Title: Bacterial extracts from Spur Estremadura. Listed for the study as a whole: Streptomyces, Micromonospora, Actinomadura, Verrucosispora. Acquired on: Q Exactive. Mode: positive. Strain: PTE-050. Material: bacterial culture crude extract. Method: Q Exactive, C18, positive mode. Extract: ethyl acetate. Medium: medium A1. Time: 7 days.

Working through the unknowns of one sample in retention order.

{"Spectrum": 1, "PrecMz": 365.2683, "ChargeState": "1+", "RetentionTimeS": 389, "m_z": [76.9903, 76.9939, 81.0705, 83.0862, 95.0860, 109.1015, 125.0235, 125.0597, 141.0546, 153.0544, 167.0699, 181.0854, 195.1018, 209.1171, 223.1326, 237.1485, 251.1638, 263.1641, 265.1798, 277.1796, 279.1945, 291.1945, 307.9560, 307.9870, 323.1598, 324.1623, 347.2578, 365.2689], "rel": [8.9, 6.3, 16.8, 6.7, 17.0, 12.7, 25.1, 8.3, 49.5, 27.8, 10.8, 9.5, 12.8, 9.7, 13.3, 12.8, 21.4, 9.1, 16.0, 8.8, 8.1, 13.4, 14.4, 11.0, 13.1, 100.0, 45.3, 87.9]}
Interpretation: C22H37O4+; most likely C22H36O4 as [M+H]+. No structure assigned. (p = 0.84).
Assigned peaks: 81.0705: C6H9+; 83.0862: C6H11+; 95.0860: C7H11+; 109.1015: C8H13+; 125.0235: C6H5O3+; 125.0597: C7H9O2+; 141.0546: C7H9O3+; 153.0544: C8H9O3+; 167.0699: C9H11O3+; 181.0854: C10H13O3+; 195.1018: C11H15O3+; 209.1171: C12H17O3+; 223.1326: C13H19O3+; 237.1485: C14H21O3+; 251.1638: C15H23O3+; 263.1641: C16H23O3+; 265.1798: C16H25O3+; 277.1796: C17H25O3+ (C5H12O lost); 347.2578: C22H35O3+ (H2O lost); 365.2689: precursor

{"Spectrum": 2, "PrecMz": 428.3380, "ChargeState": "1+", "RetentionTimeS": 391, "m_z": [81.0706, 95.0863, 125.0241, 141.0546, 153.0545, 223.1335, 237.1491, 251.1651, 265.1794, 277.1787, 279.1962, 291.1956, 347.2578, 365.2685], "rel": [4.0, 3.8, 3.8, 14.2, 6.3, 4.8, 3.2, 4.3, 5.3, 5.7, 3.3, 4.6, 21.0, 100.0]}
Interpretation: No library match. Formula candidates: C24H46NO5+ (59% of fragment height). If C24H46NO5+: fragments: 365.2685 C22H37O4+, 347.2578 C22H35O3+, 223.1335 C13H19O3+, 153.0545 C8H9O3+, 141.0546 C7H9O3+, 81.0706 C6H9+.

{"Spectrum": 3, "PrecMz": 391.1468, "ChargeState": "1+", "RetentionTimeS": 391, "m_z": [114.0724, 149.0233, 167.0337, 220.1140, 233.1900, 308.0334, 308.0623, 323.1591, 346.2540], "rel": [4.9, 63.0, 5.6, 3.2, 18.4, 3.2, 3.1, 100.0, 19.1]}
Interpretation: Tentative composition C15H19N8O5+. (p = 0.81).
Assigned peaks: 149.0233: C8H5O3+; 167.0337: C8H7O4+

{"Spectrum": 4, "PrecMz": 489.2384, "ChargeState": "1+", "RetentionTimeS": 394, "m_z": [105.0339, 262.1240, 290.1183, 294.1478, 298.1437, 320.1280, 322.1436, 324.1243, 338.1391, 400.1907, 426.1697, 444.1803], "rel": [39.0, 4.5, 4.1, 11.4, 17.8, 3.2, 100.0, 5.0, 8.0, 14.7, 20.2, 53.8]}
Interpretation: Tentative composition C29H33N2O5+. (p = 0.83).
Ranked candidates for C29H32N2O5 [M+H]+: COc1cc2c(cc1OC)-c1c(OC)c(OC)c(CNC(=O)c3ccccc3)c3c1C(C2)N(C)CC3 (0.18); other (0.82)
Assigned peaks: 105.0339: C7H5O+; 262.1240: C18H16NO+; 290.1183: C19H16NO2+; 298.1437: C18H20NO3+; 322.1436: C20H20NO3+; 324.1243: C19H18NO4+; 338.1391: C20H20NO4+; 400.1907: C26H26NO3+ (C3H7NO2 lost); 426.1697: C27H24NO4+ (C2H9NO lost); 444.1803: C27H26NO5+ (C2H7N lost)

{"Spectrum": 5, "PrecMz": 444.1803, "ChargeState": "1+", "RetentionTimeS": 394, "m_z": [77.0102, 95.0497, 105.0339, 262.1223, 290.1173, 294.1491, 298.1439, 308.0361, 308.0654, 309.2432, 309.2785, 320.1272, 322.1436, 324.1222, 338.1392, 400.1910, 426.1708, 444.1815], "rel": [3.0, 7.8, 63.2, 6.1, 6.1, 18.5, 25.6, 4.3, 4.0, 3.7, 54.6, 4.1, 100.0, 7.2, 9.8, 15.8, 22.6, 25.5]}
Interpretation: Tentative composition C27H26NO5+. (p = 0.83).
Assigned peaks: 95.0497: C6H7O+; 105.0339: C7H5O+; 262.1223: C18H16NO+; 290.1173: C19H16NO2+; 294.1491: C19H20NO2+; 298.1439: C18H20NO3+; 322.1436: C20H20NO3+; 338.1392: C20H20NO4+; 400.1910: C26H26NO3+ (CO2 lost); 426.1708: C27H24NO4+ (H2O lost); 444.1815: precursor

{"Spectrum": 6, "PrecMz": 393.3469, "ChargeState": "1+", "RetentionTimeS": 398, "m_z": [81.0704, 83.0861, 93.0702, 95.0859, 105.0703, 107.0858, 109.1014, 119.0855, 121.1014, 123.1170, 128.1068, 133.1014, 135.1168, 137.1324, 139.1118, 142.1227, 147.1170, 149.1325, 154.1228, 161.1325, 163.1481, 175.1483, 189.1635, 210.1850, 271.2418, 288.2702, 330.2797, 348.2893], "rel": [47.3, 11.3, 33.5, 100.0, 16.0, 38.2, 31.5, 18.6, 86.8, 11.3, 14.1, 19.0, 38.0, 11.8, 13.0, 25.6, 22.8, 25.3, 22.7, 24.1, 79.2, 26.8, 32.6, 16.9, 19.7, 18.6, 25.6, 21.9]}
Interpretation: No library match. Formula candidates: C24H45N2O2+ (96% of fragment height). If C24H45N2O2+: assigned ions: 348.2893 C22H38NO2+, 330.2797 C22H36NO+, 210.1850 C13H24NO+, 189.1635 C14H21+, 175.1483 C13H19+, 163.1481 C12H19+, 161.1325 C12H17+, 154.1228 C9H16NO+, 149.1325 C11H17+, 147.1170 C11H15+, 142.1227 C8H16NO+, 139.1118 C9H15O+, 137.1324 C10H17+, 135.1168 C10H15+, 133.1014 C10H13+, 128.1068 C7H14NO+, 123.1170 C9H15+, 121.1014 C9H13+, 119.0855 C9H11+, 109.1014 C8H13+, 107.0858 C8H11+, 105.0703 C8H9+, 95.0859 C7H11+, 93.0702 C7H9+, 83.0861 C6H11+, 81.0704 C6H9+. Neutral losses: C2H7N to 348.2893.

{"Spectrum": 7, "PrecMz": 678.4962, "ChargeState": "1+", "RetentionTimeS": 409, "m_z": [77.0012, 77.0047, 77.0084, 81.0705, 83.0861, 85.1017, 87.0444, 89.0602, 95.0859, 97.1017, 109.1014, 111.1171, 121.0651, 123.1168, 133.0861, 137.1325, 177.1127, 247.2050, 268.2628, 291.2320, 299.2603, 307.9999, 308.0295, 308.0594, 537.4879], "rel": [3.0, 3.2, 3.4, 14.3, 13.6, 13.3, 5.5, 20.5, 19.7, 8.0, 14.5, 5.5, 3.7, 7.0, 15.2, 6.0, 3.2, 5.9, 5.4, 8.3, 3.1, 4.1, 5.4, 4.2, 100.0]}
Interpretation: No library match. Formula candidates: C36H72NO8S+ (93% of fragment height). Small ions: 137.1325 C10H17+, 133.0861 C6H13O3+, 123.1168 C9H15+, 111.1171 C8H15+, 109.1014 C8H13+, 97.1017 C7H13+, 95.0859 C7H11+, 89.0602 C4H9O2+, 87.0444 C4H7O2+, 85.1017 C6H13+, 83.0861 C6H11+, 81.0705 C6H9+. Often a marker: 133.0861 (polyethylene glycol unit), 89.0602 (polyethylene glycol unit); isomers are possible.

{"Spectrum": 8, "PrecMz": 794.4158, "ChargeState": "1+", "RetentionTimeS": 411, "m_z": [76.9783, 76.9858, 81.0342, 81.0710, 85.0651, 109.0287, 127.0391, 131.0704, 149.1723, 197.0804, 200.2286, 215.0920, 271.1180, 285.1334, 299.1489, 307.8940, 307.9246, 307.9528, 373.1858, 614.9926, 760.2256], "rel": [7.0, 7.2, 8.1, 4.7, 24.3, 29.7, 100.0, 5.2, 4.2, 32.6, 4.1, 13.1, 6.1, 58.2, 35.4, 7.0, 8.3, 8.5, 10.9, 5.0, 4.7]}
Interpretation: C37H64NO17+; most likely C37H60O17 as [M+NH4]+. No structure assigned. This scan alone may not settle the call. (p = 0.83).
Assigned peaks: 81.0342: C5H5O+; 85.0651: C5H9O+; 109.0287: C6H5O2+; 127.0391: C6H7O3+; 131.0704: C6H11O3+; 197.0804: C10H13O4+; 215.0920: C10H15O5+; 271.1180: C13H19O6+; 285.1334: C14H21O6+; 299.1489: C15H23O6+; 373.1858: C18H29O8+

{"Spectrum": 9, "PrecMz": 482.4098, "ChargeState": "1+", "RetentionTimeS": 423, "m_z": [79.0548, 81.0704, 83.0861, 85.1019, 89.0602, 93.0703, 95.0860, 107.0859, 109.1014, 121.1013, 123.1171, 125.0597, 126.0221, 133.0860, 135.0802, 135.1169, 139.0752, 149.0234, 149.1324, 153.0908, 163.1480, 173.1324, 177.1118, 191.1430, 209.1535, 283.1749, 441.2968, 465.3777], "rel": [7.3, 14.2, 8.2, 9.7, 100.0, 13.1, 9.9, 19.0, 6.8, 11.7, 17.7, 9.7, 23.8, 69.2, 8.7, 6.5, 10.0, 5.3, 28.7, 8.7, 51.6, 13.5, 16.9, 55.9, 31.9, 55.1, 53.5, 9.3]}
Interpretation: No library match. No confident formula. Small ions: 173.1324 C13H17+, 163.1480 C12H19+, 149.1324 C11H17+, 135.1169 C10H15+, 133.0860 C6H13O3+, 125.0597 C7H9O2+, 123.1171 C9H15+, 121.1013 C9H13+, 109.1014 C8H13+, 107.0859 C8H11+, 95.0860 C7H11+, 93.0703 C7H9+, 89.0602 C4H9O2+, 85.1019 C6H13+, 83.0861 C6H11+, 81.0704 C6H9+, 79.0548 C6H7+. Often a marker: 133.0860 (polyethylene glycol unit), 89.0602 (polyethylene glycol unit); isomers are possible.

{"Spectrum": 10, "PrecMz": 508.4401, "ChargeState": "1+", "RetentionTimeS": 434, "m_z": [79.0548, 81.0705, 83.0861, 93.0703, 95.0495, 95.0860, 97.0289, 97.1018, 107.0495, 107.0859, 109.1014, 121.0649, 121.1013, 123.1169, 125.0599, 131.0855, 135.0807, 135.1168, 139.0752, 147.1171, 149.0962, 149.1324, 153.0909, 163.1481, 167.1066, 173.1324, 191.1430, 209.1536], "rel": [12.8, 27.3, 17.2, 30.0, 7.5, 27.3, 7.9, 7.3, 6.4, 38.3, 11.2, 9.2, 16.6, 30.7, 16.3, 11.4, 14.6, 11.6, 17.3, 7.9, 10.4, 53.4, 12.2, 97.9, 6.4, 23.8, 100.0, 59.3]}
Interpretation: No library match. No confident formula. Small ions: 173.1324 C13H17+, 163.1481 C12H19+, 149.1324 C11H17+, 149.0962 C10H13O+, 147.1171 C11H15+, 135.1168 C10H15+, 135.0807 C9H11O+, 131.0855 C10H11+, 125.0599 C7H9O2+, 123.1169 C9H15+, 121.1013 C9H13+, 121.0649 C8H9O+, 109.1014 C8H13+, 107.0859 C8H11+, 107.0495 C7H7O+, 97.1018 C7H13+, 97.0289 C5H5O2+, 95.0860 C7H11+, 95.0495 C6H7O+, 93.0703 C7H9+, 83.0861 C6H11+, 81.0705 C6H9+, 79.0548 C6H7+.

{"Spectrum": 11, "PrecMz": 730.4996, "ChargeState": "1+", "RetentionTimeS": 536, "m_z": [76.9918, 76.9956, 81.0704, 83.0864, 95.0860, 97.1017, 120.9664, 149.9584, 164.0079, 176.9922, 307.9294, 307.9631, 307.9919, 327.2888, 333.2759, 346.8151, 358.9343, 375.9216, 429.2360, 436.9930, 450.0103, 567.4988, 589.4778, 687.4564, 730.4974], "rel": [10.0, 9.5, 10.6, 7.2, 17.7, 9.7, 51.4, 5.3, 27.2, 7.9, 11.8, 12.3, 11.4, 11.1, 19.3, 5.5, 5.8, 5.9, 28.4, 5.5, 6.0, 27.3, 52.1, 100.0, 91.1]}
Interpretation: C37H74NNaO9P+; most likely C37H74NO9P as [M+Na]+. No structure assigned. Class: Glycerophospholipids. (p = 0.89).
Assigned peaks: 81.0704: C6H9+; 83.0864: C6H11+; 95.0860: C7H11+; 97.1017: C7H13+; 149.9584: C2HNO5P+; 164.0079: C2H8NNaO4P+; 176.9922: C3H7NaO5P+; 327.2888: C20H39O3+; 333.2759: C20H38NaO2+; 687.4564: C35H69NaO9P+ (C2H5N lost); 730.4974: precursor
